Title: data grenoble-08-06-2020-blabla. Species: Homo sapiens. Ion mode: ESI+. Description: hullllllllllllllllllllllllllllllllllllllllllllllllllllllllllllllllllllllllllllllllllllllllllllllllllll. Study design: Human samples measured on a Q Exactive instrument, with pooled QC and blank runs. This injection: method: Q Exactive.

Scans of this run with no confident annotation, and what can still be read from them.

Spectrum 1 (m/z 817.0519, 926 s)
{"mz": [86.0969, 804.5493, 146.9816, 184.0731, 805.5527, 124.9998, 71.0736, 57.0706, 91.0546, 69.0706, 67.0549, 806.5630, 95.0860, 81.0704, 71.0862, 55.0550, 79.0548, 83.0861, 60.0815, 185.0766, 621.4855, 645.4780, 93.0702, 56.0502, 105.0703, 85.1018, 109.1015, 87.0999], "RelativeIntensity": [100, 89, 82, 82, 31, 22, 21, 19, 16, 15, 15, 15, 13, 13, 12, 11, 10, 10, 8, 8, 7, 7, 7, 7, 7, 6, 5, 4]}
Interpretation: By mass alone: 105.0703 C8H9+, 95.0860 C7H11+, 93.0702 C7H9+, 91.0546 C7H7+, 86.0969 C5H12N+, 85.1018 C6H13+, 83.0861 C6H11+, 81.0704 C6H9+, 79.0548 C6H7+, 71.0862 C5H11+, 67.0549 C5H7+. Often a marker: 91.0546 (benzyl or tropylium); isomers are possible. No formula scored well. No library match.

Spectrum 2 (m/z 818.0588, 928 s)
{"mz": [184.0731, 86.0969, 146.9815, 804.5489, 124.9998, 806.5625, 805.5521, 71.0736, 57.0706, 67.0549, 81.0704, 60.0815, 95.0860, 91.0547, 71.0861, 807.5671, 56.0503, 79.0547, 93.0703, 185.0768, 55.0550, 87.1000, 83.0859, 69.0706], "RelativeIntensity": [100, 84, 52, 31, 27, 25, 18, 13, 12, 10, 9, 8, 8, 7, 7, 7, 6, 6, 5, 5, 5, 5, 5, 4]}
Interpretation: By mass alone: 95.0860 C7H11+, 93.0703 C7H9+, 91.0547 C7H7+, 86.0969 C5H12N+, 81.0704 C6H9+, 79.0547 C6H7+, 71.0861 C5H11+, 67.0549 C5H7+. No formula scored well. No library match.

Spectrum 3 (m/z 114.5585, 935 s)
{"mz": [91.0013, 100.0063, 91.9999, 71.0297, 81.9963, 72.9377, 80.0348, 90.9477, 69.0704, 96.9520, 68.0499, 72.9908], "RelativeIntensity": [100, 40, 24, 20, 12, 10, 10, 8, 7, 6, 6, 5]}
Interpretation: No formula scored well. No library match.

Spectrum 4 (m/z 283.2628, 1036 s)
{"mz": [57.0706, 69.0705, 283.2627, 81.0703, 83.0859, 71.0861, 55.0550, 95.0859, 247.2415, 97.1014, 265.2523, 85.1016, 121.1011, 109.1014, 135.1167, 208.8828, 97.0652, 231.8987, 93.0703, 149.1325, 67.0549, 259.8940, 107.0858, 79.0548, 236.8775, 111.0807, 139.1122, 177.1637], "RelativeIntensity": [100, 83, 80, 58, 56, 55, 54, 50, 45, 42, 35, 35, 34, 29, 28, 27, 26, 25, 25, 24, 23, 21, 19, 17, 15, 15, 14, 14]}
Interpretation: Likely formula C18H34O2 ([M+H]+, ion C18H35O2+). Likely class: Fatty Acyls.
Peaks: 55.0550: C4H7+; 57.0706: C4H9+; 67.0549: C5H7+; 69.0705: C5H9+; 71.0861: C5H11+; 79.0548: C6H7+; 81.0703: C6H9+; 83.0859: C6H11+; 85.1016: C6H13+; 93.0703: C7H9+; 95.0859: C7H11+; 97.0652: C6H9O+; 97.1014: C7H13+; 107.0858: C8H11+; 109.1014: C8H13+; 111.0807: C7H11O+; 121.1011: C9H13+; 135.1167: C10H15+; 139.1122: C9H15O+; 149.1325: C11H17+; 265.2523: C18H33O+ loss of H2O; 283.2627: C18H35O2+ precursor
